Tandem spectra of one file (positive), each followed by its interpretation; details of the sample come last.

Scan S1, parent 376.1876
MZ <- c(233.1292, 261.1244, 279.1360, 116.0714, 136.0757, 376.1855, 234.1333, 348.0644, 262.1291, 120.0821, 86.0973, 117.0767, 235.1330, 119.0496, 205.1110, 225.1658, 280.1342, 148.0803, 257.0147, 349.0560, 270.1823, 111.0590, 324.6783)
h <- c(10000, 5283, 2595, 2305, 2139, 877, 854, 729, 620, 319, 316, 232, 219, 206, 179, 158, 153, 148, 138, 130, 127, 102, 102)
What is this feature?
Fragments: 261.1244 C14H17N2O3+, 233.1292 C13H17N2O2+, 116.0714 C5H10NO2+. Likely Pro-Tyr-Pro, O=C(NC(Cc1ccc(O)cc1)C(=O)N1CCCC1C(=O)O)C1CCCN1 or a close isomer (C19H25N3O5, [M+H]+). Elutes at 1.3 min.
Candidates for C19H25N3O5 [M+H]+, with the chance of each: Pro-Tyr-Pro, O=C(NC(Cc1ccc(O)cc1)C(=O)N1CCCC1C(=O)O)C1CCCN1 (74%) | other (26%)

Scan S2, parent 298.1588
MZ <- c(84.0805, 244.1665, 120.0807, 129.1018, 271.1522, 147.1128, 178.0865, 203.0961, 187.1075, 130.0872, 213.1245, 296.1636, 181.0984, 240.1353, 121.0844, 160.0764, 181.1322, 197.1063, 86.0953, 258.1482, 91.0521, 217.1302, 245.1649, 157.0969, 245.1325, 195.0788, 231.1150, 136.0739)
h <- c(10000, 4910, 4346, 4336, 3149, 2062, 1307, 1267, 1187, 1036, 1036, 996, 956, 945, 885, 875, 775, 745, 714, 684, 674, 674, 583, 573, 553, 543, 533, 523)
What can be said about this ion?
Small ions: 130.0872 C6H12NO2+, 120.0807 C8H10N+, 86.0953 C5H12N+, 84.0805 C5H10N+. Commonly read as 120.0807 (phenylalanine immonium), 84.0805 (lysine or pipecolate immonium), though other structures fit. Elutes at 1.3 min.

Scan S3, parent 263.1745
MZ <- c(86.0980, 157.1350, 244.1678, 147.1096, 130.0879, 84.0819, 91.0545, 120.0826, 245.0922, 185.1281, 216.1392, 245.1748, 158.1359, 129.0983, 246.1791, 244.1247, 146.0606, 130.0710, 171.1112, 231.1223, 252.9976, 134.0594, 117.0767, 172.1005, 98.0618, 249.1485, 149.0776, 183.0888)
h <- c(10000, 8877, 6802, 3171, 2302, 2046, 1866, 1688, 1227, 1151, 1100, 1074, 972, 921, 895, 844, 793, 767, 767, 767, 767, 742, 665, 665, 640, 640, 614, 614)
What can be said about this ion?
Precursor loses C6H6 to 185.1281. Small ions: 91.0545 C7H7+, 84.0819 C5H10N+. Commonly read as 91.0545 (benzyl or tropylium), 84.0819 (lysine or pipecolate immonium), though other structures fit. Elutes at 1.3 min.

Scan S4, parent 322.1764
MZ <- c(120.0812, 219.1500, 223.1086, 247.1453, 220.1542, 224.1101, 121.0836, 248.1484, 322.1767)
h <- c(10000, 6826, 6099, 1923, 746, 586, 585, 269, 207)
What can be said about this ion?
Assigned ions: 247.1453 C14H19N2O2+, 223.1086 C11H15N2O3+, 219.1500 C13H19N2O+, 120.0812 C8H10N+. Likely Val-Phe-Gly, CC(C)C(N)C(=O)NC(Cc1ccccc1)C(=O)NCC(=O)O or a close isomer (C16H23N3O4, [M+H]+). Likely class: Polypeptides. Elutes at 1.4 min.
Candidates for C16H23N3O4 [M+H]+, with the chance of each: Val-Phe-Gly, CC(C)C(N)C(=O)NC(Cc1ccccc1)C(=O)NCC(=O)O (79%) | other (21%)

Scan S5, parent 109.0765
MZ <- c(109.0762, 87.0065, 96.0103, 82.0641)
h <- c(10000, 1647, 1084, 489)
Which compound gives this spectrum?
Ion C6H9N2+, likely [M+H]+ of C6H8N2; structure open. Elutes at 1.4 min.

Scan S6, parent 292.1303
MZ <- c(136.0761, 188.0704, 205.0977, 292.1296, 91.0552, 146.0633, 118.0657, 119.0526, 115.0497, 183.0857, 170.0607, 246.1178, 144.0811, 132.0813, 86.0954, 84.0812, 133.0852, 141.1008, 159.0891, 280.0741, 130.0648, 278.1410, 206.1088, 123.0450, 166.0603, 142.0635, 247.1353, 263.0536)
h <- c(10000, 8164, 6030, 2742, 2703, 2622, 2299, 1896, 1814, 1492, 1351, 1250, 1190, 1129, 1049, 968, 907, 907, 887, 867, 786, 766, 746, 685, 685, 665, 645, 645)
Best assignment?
Peaks explained: 188.0704 C11H10NO2+, 136.0761 C8H10NO+. Likely NC(CO)C(=O)NC(Cc1c[nH]c2ccccc12)C(=O)O or a close isomer (C14H17N3O4, [M+H]+). Likely class: Carboxylic acids and derivatives. Elutes at 1.4 min.
Candidates for C14H17N3O4 [M+H]+, with the chance of each: NC(CO)C(=O)NC(Cc1c[nH]c2ccccc12)C(=O)O (70%) | NC(COC(=O)C(N)Cc1c[nH]c2ccccc12)C(=O)O (4%) | other (26%)

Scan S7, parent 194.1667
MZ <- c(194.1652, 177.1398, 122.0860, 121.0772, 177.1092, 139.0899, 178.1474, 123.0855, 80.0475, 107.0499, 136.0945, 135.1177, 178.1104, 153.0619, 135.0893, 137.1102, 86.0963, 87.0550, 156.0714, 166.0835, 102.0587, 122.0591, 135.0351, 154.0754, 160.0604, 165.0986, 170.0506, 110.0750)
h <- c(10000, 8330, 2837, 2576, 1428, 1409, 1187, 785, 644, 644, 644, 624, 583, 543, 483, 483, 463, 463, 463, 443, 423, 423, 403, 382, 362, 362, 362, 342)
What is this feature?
Ion C11H20N3+, likely [M+H]+ of C11H19N3; structure open. A better scan would help confirm this. Elutes at 1.4 min.

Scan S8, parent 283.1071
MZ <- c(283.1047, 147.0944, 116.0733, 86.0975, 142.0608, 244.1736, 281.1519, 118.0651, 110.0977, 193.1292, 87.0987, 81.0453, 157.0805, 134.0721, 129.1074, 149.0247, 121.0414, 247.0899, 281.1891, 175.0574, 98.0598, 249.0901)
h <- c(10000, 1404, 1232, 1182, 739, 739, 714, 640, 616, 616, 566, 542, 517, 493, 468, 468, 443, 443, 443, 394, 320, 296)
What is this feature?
Best ion formula, uncertain: C14H16N2NaO3+. This ion alone may not settle the call. Elutes at 1.5 min.

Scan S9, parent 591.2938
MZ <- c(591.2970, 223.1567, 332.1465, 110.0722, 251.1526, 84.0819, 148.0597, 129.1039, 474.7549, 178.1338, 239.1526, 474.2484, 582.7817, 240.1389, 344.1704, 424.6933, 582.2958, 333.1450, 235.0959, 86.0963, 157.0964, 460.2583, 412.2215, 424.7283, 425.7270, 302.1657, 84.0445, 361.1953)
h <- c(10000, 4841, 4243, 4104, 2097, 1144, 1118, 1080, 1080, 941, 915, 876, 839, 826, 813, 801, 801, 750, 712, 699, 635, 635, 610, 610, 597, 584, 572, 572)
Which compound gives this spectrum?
Small ions: 86.0963 C5H12N+, 84.0819 C5H10N+, 84.0445 C4H6NO+. Commonly read as 84.0819 (lysine or pipecolate immonium), though other structures fit. Elutes at 1.5 min.

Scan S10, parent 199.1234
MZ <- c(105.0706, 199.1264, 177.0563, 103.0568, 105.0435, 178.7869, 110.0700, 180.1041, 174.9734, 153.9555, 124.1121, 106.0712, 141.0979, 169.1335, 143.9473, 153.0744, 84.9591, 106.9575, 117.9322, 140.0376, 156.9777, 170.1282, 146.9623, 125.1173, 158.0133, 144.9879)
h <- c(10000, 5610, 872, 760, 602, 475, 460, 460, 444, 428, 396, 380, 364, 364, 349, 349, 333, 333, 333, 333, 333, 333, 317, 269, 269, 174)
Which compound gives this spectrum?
Tentative formulas, best first: C13H15N2+ (33% of fragment height). If right, neutral C13H14N2, [M+H]+. Under C13H15N2+: fragments: 105.0706 C8H9+, 105.0435 C6H5N2+. Elutes at 1.5 min.

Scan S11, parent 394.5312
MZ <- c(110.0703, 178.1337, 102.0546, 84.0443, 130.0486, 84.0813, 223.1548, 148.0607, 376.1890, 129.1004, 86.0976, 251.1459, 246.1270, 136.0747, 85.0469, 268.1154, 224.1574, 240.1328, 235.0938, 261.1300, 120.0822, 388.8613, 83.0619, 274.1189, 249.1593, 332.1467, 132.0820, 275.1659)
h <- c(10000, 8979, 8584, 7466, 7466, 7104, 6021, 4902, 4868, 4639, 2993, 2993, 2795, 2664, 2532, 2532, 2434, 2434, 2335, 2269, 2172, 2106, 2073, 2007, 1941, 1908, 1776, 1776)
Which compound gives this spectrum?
Small ions: 102.0546 C4H8NO2+, 86.0976 C5H12N+, 84.0813 C5H10N+. Commonly read as 86.0976 (leucine or isoleucine immonium), 84.0813 (lysine or pipecolate immonium), though other structures fit. Elutes at 1.5 min.

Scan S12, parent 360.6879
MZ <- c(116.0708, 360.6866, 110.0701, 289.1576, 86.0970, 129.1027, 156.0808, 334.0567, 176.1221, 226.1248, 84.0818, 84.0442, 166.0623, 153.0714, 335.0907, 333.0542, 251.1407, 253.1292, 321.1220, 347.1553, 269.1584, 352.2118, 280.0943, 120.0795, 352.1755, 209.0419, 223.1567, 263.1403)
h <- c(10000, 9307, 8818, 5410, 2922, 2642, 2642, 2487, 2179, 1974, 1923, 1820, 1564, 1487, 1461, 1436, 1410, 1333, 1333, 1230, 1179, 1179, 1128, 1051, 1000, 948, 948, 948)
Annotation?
Small ions: 156.0808 C11H10N+, 116.0708 C5H10NO2+, 86.0970 C5H12N+, 84.0818 C5H10N+. Commonly read as 86.0970 (leucine or isoleucine immonium), 84.0818 (lysine or pipecolate immonium), though other structures fit. Elutes at 1.5 min.

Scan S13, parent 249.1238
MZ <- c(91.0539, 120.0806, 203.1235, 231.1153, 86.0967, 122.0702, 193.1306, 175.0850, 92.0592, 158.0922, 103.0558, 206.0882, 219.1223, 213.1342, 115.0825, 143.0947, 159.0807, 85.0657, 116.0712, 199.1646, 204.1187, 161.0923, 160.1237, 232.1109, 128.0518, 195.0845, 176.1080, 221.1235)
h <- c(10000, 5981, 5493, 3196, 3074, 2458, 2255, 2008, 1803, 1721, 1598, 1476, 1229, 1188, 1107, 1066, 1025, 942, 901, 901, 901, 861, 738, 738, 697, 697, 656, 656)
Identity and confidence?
Fragment formulas: 175.0850 C10H11N2O+, 159.0807 C11H11O+, 120.0806 C8H10N+, 91.0539 C7H7+, 86.0967 C5H12N+, 85.0657 C5H9O+. Best ion formula, uncertain: C13H17N2O3+. Elutes at 1.6 min.

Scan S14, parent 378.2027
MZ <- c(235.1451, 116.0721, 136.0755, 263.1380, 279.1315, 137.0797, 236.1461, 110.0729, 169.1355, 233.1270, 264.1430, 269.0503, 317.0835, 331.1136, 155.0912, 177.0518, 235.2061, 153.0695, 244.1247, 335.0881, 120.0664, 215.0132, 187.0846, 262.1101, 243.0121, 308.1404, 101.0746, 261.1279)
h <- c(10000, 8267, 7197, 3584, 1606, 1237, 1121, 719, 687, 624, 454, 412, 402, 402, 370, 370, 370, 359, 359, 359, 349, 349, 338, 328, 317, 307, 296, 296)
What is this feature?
Fragment formulas: 279.1315 C14H19N2O4+, 263.1380 C14H19N2O3+, 233.1270 C13H17N2O2+, 136.0755 C8H10NO+. Tentatively Tyr-Val-Pro, CC(C)C(NC(=O)C(N)Cc1ccc(O)cc1)C(=O)N1CCCC1C(=O)O or a related isomer (C19H27N3O5, [M+H]+). Likely class: Carboxylic acids and derivatives. Elutes at 1.6 min.
Candidates for C19H27N3O5 [M+H]+, with the chance of each: Tyr-Val-Pro, CC(C)C(NC(=O)C(N)Cc1ccc(O)cc1)C(=O)N1CCCC1C(=O)O (68%) | Val-Tyr-Pro, CC(C)C(N)C(=O)NC(Cc1ccc(O)cc1)C(=O)N1CCCC1C(=O)O (12%) | other (20%)

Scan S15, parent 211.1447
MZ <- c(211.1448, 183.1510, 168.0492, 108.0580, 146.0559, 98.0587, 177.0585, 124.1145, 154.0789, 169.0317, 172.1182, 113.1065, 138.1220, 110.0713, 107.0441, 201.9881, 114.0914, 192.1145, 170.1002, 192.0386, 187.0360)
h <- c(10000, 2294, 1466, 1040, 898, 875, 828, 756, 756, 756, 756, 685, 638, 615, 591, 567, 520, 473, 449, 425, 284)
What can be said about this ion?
Best ion formula, uncertain: C11H19N2O2+. A better scan would help confirm this. Elutes at 1.6 min.

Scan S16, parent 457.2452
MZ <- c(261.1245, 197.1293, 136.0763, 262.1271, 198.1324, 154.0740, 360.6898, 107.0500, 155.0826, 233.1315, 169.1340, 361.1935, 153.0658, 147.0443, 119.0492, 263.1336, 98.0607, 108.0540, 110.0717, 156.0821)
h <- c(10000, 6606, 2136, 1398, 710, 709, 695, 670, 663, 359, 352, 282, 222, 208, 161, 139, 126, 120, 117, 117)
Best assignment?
Main product ions: 197.1293 C10H17N2O2+, 136.0763 C8H10NO+, 107.0500 C7H7O+. Tentatively Mabetailiamide, CC(C)C1NC(=O)C2CCCN2C(=O)C(Cc2ccc(O)cc2)NC(=O)C2CCCN2C1=O or a related isomer (C24H32N4O5, [M+H]+). Elutes at 1.6 min.
Candidates for C24H32N4O5 [M+H]+, with the chance of each: Mabetailiamide, CC(C)C1NC(=O)C2CCCN2C(=O)C(Cc2ccc(O)cc2)NC(=O)C2CCCN2C1=O (60%) | other (40%)

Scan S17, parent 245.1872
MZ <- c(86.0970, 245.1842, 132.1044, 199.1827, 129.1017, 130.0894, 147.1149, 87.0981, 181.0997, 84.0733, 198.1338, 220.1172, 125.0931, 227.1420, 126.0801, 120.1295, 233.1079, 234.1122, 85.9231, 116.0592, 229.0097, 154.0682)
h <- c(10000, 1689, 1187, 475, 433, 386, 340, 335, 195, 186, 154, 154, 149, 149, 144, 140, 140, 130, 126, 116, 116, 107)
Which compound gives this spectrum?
Ion C12H25N2O3+, likely [M+H]+ of C12H24N2O3; structure open. Likely class: Carboxylic acids and derivatives. A better scan would help confirm this. Elutes at 1.7 min.
Candidates for C12H24N2O3 [M+H]+, with the chance of each: Leucylleucine, CC(C)CC(N)C(=O)NC(CC(C)C)C(=O)O (6%) | H-Leu-Ile-OH, CCC(C)C(NC(=O)C(N)CC(C)C)C(=O)O (4%) | other (90%)

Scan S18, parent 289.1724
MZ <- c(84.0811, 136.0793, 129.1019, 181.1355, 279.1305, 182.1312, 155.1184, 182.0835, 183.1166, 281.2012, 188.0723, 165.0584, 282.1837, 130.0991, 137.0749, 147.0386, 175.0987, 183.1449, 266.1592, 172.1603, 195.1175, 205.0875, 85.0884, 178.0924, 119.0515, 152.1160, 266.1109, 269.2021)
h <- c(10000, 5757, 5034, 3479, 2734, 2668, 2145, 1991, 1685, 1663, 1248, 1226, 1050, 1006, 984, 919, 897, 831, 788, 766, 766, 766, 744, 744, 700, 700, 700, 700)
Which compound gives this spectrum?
Small ions: 84.0811 C5H10N+. Commonly read as 84.0811 (lysine or pipecolate immonium), though other structures fit. Elutes at 1.7 min.

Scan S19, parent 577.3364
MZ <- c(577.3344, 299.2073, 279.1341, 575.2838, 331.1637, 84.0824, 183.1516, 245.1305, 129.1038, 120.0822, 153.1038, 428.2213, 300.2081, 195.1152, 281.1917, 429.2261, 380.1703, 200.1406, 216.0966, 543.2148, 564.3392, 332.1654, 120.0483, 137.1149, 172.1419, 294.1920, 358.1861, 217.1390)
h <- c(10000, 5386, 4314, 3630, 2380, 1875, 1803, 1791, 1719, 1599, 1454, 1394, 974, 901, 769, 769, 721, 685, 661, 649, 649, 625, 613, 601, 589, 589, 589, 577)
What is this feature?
Ion C28H45N6O7+, likely [M+H]+ of C28H44N6O7; structure open. A better scan would help confirm this. Elutes at 1.7 min.

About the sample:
Study organism: Escherichia coli
Acquired on: maXis 4G
Material: culture supernatant
Medium: tryptic soy broth
Extract: solid-phase extraction, methanol eluate
Title: AMG Bloom Attack
Keywords: bacteria, cultures, bloom
